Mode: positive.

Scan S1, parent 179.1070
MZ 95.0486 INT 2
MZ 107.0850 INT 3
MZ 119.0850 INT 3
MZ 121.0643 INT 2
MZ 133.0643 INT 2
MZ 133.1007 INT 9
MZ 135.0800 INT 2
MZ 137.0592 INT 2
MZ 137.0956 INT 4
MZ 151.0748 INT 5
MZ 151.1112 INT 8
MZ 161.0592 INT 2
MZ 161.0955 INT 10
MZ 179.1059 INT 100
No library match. No formula scored well. Neutral losses: H2O to 161.0955, CO to 151.1112, C2H4 to 151.0748, CH2O2 to 133.1007. By mass alone: 151.1112 C10H15O+, 151.0748 C9H11O2+, 137.0956 C9H13O+, 137.0592 C8H9O2+, 135.0800 C9H11O+, 133.1007 C10H13+, 121.0643 C8H9O+, 119.0850 C9H11+, 107.0850 C8H11+, 95.0486 C6H7O+. Retention 260 s.

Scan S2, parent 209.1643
MZ 83.0849 INT 4 [C6H11+ (loss of C6H10N2O)]
MZ 100.1115 INT 24 [C6H14N+ (loss of C6H7NO)]
MZ 127.0863 INT 5 [C6H11N2O+ (loss of C6H10)]
MZ 135.0797 INT 2 [C9H11O+ (loss of C3H10N2)]
MZ 139.0859 INT 11 [C7H11N2O+ (loss of C5H10)]
MZ 149.0956 INT 3 [C10H13O+ (loss of C2H8N2)]
MZ 163.0754 INT 3
MZ 163.1116 INT 3 [C11H15O+ (loss of CH6N2)]
MZ 167.0696 INT 2
MZ 181.0962 INT 6
MZ 191.0662 INT 2
MZ 191.0795 INT 4
MZ 191.1028 INT 4
MZ 209.1645 INT 100 [precursor]
Tentative composition C12H21N2O+. Confidence 0.63. Retention 50 s.

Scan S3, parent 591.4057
MZ 95.0854 INT 1 [C7H11+]
MZ 104.1066 INT 1
MZ 109.1012 INT 1 [C8H13+]
MZ 123.0803 INT 1 [C8H11O+]
MZ 132.1011 INT 1
MZ 293.1354 INT 1
MZ 350.1933 INT 1
MZ 471.3262 INT 1 [C24H48NaO7+ (loss of C5H12O3)]
MZ 534.3005 INT 1
MZ 591.4067 INT 100 [precursor]
Ion C29H60NaO10+, likely [M+Na]+ of C29H60O10; structure open. Class: Organooxygen compounds. This ion alone may not settle the call. Confidence 0.87. Retention 557 s.

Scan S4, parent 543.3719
MZ 85.1007 INT 42 [C6H13+]
MZ 89.0592 INT 100 [C4H9O2+]
MZ 99.0435 INT 8 [C5H7O2+]
MZ 117.0902 INT 9 [C6H13O2+]
MZ 133.0856 INT 46 [C6H13O3+]
MZ 167.0689 INT 6 [C9H11O3+]
MZ 177.1118 INT 6 [C8H17O4+]
MZ 189.1127 INT 9
MZ 207.0278 INT 7
MZ 209.0776 INT 10
MZ 249.0743 INT 6
MZ 267.2739 INT 6
MZ 271.0955 INT 6
MZ 345.1659 INT 6
Ion C26H55O11+, likely [M+H]+ of C26H54O11; structure open. Class: Organooxygen compounds. Confidence 0.84. Retention 450 s.
Candidates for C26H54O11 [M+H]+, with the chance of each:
  CCCCCCOCCOCCOCCOCCOCCOCCOCCOCCOCCOCCO 38%
  not listed 62%

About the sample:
Source given for the study: environmental samples
Mass spectrometer: LTQ Orbitrap Elite
Material: sea spray aerosol on filter
Title: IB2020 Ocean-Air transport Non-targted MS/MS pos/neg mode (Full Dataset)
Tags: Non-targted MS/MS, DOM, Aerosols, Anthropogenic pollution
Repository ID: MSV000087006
